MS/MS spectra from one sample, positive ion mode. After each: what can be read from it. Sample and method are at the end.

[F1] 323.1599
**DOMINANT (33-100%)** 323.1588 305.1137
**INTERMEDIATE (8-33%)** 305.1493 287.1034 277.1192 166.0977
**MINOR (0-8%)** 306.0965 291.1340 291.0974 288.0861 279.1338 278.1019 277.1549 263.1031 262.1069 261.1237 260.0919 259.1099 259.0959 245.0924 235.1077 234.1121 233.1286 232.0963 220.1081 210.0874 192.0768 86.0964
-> Composition C16H23N2O5+; not identified further. This ion alone may not settle the call. Retention 7.3 min.

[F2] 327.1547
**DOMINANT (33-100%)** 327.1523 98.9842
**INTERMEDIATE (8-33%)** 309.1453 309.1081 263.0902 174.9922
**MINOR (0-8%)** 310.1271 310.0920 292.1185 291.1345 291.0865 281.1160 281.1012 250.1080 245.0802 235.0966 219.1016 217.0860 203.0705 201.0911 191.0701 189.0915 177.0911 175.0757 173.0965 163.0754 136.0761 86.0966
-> Reads as metal adduct ion. Retention 7.3 min.

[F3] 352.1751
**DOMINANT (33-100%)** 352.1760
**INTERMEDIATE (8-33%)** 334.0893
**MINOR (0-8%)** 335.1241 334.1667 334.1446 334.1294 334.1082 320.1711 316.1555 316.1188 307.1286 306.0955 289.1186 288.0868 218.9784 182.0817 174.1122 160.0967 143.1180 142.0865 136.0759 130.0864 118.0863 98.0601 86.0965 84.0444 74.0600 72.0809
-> By mass alone: 174.1122 C8H16NO3+, 160.0967 C7H14NO3+, 143.1180 C7H15N2O+, 142.0865 C7H12NO2+, 136.0759 C8H10NO+, 130.0864 C6H12NO2+, 118.0863 C5H12NO2+, 98.0601 C5H8NO+, 86.0965 C5H12N+, 84.0444 C4H6NO+, 74.0600 C3H8NO+, 72.0809 C4H10N+. Retention 7.3 min.

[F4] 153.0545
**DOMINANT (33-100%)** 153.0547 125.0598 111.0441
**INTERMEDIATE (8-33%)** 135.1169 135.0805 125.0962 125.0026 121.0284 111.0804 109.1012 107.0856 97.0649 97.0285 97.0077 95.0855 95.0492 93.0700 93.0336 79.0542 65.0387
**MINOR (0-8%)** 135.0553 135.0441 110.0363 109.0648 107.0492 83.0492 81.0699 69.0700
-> Likely formula C8H8O3 ([M+H]+, ion C8H9O3+). Retention 7.3 min.
Fragment ions: 65.0387 C5H5+ (loss of C3H4O3); 69.0700 C5H9+ (loss of C3O3); 79.0542 C6H7+ (loss of C2H2O3); 81.0699 C6H9+ (loss of C2O3); 83.0492 C5H7O+ (loss of C3H2O2); 93.0336 C6H5O+ (loss of C2H4O2); 95.0492 C6H7O+ (loss of C2H2O2); 97.0285 C5H5O2+ (loss of C3H4O); 97.0649 C6H9O+ (loss of C2O2); 107.0492 C7H7O+ (loss of CH2O2); 109.0648 C7H9O+ (loss of CO2); 111.0441 C6H7O2+ (loss of C2H2O); 121.0284 C7H5O2+ (loss of CH4O); 125.0598 C7H9O2+ (loss of CO); 135.0441 C8H7O2+ (loss of H2O); 153.0547 C8H9O3+ precursor

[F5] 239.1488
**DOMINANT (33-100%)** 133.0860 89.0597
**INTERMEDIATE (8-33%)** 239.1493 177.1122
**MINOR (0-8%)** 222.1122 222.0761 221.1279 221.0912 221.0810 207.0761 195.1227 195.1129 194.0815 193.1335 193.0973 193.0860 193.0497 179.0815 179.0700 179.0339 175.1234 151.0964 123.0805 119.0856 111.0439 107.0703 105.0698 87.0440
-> Likely pentaethylene glycol, OCCOCCOCCOCCOCCO (C10H22O6, [M+H]+). Retention 7.3 min.
Structure candidates for C10H22O6 [M+H]+, most likely first: pentaethylene glycol, OCCOCCOCCOCCOCCO, p=83%; none of these, p=17%
Fragment ions: 89.0597 C4H9O2+ (piece *CCOCCO); 107.0703 C4H11O3+ (piece *OCCOCCO); 133.0860 C6H13O3+ (piece *CCOCCOCCO); 151.0964 C6H15O4+ (piece *OCCOCCOCCO); 177.1122 C8H17O4+ (piece *CCOCCOCCOCCO); 195.1227 C8H19O5+ (loss of C2H4O); 239.1493 C10H23O6+ precursor

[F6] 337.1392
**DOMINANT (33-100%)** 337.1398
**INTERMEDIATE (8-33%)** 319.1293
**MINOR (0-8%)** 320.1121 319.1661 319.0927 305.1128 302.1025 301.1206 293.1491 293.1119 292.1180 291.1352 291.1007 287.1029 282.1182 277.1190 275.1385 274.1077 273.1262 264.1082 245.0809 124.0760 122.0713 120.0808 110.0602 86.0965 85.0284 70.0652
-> Ion formula probably C16H21N2O6+. Retention 7.3 min.
Fragment ions: 70.0652 C4H8N+; 85.0284 C4H5O2+; 86.0965 C5H12N+; 110.0602 C6H8NO+; 120.0808 C8H10N+; 124.0760 C7H10NO+; 245.0809 C14H13O4+ (loss of C2H8N2O2); 274.1077 C15H16NO4+ (loss of CH5NO2); 275.1385 C15H19N2O3+ (loss of CH2O3); 277.1190 C14H17N2O4+ (loss of C2H4O2); 287.1029 C15H15N2O4+ (loss of CH6O2); 292.1180 C15H18NO5+ (loss of CH3NO); 293.1491 C15H21N2O4+ (loss of CO2); 302.1025 C16H16NO5+ (loss of H2O + NH3); 305.1128 C15H17N2O5+ (loss of CH4O); 319.1293 C16H19N2O5+ (loss of H2O); 320.1121 C16H18NO6+ (loss of NH3); 337.1398 C16H21N2O6+ precursor

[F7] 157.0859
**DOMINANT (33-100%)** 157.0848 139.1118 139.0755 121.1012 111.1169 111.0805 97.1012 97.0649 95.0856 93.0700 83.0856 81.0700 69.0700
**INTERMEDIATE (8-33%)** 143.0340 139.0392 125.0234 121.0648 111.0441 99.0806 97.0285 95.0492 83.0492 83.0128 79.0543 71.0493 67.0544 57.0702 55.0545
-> Likely formula C8H12O3 ([M+H]+, ion C8H13O3+). Retention 7.3 min.
Fragment ions: 55.0545 C4H7+; 57.0702 C4H9+; 67.0544 C5H7+ (loss of C3H6O3); 69.0700 C5H9+ (loss of C3H4O3); 71.0493 C4H7O+ (loss of C4H6O2); 79.0543 C6H7+ (loss of C2H6O3); 81.0700 C6H9+ (loss of C2H4O3); 83.0128 C4H3O2+ (loss of C4H10O); 83.0492 C5H7O+ (loss of C3H6O2); 83.0856 C6H11+ (loss of C2H2O3); 93.0700 C7H9+ (loss of CH2O2 + H2O); 95.0492 C6H7O+ (loss of C2H6O2); 95.0856 C7H11+ (loss of CH2O3); 97.0285 C5H5O2+ (loss of C3H8O); 97.0649 C6H9O+ (loss of C2H4O2); 99.0806 C6H11O+ (loss of C2H2O2); 111.0441 C6H7O2+ (loss of C2H6O); 111.0805 C7H11O+ (loss of CH2O2); 121.0648 C8H9O+ (loss of 2 H2O); 139.0755 C8H11O2+ (loss of H2O); 157.0848 C8H13O3+ precursor

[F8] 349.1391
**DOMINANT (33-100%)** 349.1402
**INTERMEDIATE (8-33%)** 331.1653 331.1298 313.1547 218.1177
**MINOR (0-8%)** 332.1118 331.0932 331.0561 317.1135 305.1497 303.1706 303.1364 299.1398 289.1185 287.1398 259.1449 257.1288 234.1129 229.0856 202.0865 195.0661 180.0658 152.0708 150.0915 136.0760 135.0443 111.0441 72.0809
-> Composition C17H21N2O6+; not identified further. Retention 7.4 min.
Fragment ions: 72.0809 C4H10N+; 111.0441 C6H7O2+; 135.0443 C8H7O2+; 136.0760 C8H10NO+; 150.0915 C9H12NO+; 152.0708 C8H10NO2+; 180.0658 C9H10NO3+; 195.0661 C10H11O4+; 202.0865 C12H12NO2+; 218.1177 C13H16NO2+; 229.0856 C14H13O3+; 234.1129 C13H16NO3+; 257.1288 C15H17N2O2+ (loss of C2H4O4); 259.1449 C15H19N2O2+ (loss of C2H2O4); 287.1398 C16H19N2O3+ (loss of CH2O3); 289.1185 C15H17N2O4+ (loss of C2H4O2); 305.1497 C16H21N2O4+ (loss of CO2); 317.1135 C16H17N2O5+ (loss of CH4O); 331.1298 C17H19N2O5+ (loss of H2O); 349.1402 C17H21N2O6+ precursor

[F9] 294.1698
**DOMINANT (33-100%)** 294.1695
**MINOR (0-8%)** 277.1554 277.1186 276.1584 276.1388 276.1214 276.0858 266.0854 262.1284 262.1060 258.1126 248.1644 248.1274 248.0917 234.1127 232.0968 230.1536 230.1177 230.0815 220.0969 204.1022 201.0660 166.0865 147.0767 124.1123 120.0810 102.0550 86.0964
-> Composition C16H24NO4+; not identified further. Retention 7.4 min.

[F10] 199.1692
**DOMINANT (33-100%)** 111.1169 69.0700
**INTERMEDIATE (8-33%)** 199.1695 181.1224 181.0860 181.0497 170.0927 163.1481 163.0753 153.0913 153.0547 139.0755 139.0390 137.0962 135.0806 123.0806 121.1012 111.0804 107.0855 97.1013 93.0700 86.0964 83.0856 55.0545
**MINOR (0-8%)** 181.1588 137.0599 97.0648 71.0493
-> Neutral losses: 2 H2O to 163.1481. By mass alone: 111.1169 C8H15+, 111.0804 C7H11O+, 97.1013 C7H13+, 97.0648 C6H9O+, 83.0856 C6H11+, 71.0493 C4H7O+, 69.0700 C5H9+, 55.0545 C4H7+. Retention 7.4 min.

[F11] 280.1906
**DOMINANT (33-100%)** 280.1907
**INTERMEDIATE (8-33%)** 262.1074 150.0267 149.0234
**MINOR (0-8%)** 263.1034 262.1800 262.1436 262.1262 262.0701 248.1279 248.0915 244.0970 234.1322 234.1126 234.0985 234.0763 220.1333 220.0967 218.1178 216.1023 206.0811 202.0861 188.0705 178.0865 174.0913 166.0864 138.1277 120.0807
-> Ion formula probably C16H26NO3+. The call may need more than this one scan. Retention 7.4 min.

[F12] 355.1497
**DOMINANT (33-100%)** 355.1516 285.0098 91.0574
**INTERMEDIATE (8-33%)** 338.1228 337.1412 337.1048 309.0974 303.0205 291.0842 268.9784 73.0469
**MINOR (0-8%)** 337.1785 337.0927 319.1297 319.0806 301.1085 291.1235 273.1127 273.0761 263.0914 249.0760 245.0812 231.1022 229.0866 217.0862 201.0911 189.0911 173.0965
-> Ion formula probably C16H23N2O7+. This ion alone may not settle the call. Retention 7.4 min.

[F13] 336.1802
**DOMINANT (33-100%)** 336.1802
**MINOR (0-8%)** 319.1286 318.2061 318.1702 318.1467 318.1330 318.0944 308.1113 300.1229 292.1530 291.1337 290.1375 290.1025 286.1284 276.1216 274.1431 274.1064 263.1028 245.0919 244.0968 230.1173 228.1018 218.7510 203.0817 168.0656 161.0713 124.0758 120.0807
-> Ion formula probably C18H26NO5+. The call may need more than this one scan. Retention 7.4 min.

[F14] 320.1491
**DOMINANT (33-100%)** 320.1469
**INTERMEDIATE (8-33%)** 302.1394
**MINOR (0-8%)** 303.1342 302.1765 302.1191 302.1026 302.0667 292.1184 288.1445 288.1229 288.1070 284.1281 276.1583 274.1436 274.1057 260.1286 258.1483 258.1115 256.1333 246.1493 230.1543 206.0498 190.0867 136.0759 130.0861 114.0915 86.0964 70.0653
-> Neutral losses: H2O to 302.1394, 2 H2O to 284.1281, CH2O2 to 274.1436, CH2O2 + H2O to 256.1333. By mass alone: 136.0759 C8H10NO+, 130.0861 C6H12NO2+, 114.0915 C6H12NO+, 86.0964 C5H12N+, 70.0653 C4H8N+. Retention 7.4 min.

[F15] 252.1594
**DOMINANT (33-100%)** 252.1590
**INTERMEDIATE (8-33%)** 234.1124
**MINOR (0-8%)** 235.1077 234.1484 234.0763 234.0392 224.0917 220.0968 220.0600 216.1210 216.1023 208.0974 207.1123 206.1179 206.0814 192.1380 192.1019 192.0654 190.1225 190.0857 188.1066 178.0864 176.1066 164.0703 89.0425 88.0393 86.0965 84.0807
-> Ion formula probably C14H22NO3+. Retention 7.4 min.

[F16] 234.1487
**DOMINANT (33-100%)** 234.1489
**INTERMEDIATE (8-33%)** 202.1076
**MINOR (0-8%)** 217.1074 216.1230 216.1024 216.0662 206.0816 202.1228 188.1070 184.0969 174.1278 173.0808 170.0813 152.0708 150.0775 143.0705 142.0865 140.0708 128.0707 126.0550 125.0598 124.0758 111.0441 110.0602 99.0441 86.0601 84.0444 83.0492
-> Composition C14H20NO2+; not identified further. Retention 7.4 min.

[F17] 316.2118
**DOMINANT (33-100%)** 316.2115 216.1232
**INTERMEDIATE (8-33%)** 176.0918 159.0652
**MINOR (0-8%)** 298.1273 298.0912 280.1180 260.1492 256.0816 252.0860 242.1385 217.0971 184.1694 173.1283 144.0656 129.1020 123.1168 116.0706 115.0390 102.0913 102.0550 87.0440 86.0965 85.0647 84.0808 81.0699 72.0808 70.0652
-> [M+H]+ of C16H29NO5; best candidate, uncertain: COC(=O)CCC(=O)OCCN1C(C)(C)CC(O)CC1(C)C. Retention 7.5 min.
Structure candidates for C16H29NO5 [M+H]+, most likely first: COC(=O)CCC(=O)OCCN1C(C)(C)CC(O)CC1(C)C, p=63%; C=C(CC(=O)OC)OOCCN1C(C)(C)CC(O)CC1(C)C, p=6%; COC(=O)CCC(=O)OCCN1C(C)(C)CCC(O)C1(C)C, p=3%; none of these, p=28%
Fragment ions: 84.0808 C5H10N+; 86.0965 C5H12N+; 116.0706 C5H10NO2+; 123.1168 C9H15+; 159.0652 C7H11O4+; 176.0918 C7H14NO4+; 216.1232 C10H18NO4+; 316.2115 C16H30NO5+ precursor

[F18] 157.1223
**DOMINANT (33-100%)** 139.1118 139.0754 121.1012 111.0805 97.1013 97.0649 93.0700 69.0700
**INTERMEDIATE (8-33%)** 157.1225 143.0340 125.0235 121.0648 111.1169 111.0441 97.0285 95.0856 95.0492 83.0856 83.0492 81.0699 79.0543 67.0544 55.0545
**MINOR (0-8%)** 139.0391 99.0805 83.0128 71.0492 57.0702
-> Likely formula C9H16O2 ([M+H]+, ion C9H17O2+). Retention 7.5 min.
Fragment ions: 55.0545 C4H7+; 57.0702 C4H9+; 67.0544 C5H7+ (loss of C4H10O2); 69.0700 C5H9+ (loss of C4H8O2); 71.0492 C4H7O+ (loss of C5H10O); 79.0543 C6H7+ (loss of C3H10O2); 81.0699 C6H9+ (loss of C3H8O2); 83.0492 C5H7O+ (loss of C4H10O); 83.0856 C6H11+ (loss of C3H6O2); 93.0700 C7H9+ (loss of C2H8O2); 95.0492 C6H7O+ (loss of C3H10O); 95.0856 C7H11+ (loss of C2H6O2); 97.0649 C6H9O+ (loss of C3H8O); 97.1013 C7H13+ (loss of C2H4O2); 99.0805 C6H11O+ (loss of C3H6O); 111.0805 C7H11O+ (loss of C2H6O); 111.1169 C8H15+ (loss of CH2O2); 121.1012 C9H13+ (loss of 2 H2O); 139.1118 C9H15O+ (loss of H2O); 157.1225 C9H17O2+ precursor

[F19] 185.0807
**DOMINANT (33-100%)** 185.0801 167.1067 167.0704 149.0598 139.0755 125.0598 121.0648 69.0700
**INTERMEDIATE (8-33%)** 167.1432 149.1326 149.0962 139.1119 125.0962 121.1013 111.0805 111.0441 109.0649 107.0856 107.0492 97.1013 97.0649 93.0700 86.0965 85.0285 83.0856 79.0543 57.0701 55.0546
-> Neutral losses: 2 H2O to 149.0598, CH2O2 to 139.0755, C2H4O2 to 125.0598, CH2O2 + H2O to 121.0648. By mass alone: 167.0704 C9H11O3+, 139.0755 C8H11O2+, 125.0962 C8H13O+, 125.0598 C7H9O2+, 121.0648 C8H9O+, 111.0805 C7H11O+, 111.0441 C6H7O2+, 109.0649 C7H9O+, 107.0856 C8H11+, 107.0492 C7H7O+, 97.1013 C7H13+, 97.0649 C6H9O+, 93.0700 C7H9+, 85.0285 C4H5O2+, 83.0856 C6H11+, 79.0543 C6H7+, 69.0700 C5H9+, 57.0701 C4H9+, 55.0546 C4H7+. Retention 7.5 min.

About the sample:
Source given for the study: environmental samples
Sample metadata: method: laboratory 24; material: algae extract 5% in marine DOM; extract: PPL solid-phase extraction
Study: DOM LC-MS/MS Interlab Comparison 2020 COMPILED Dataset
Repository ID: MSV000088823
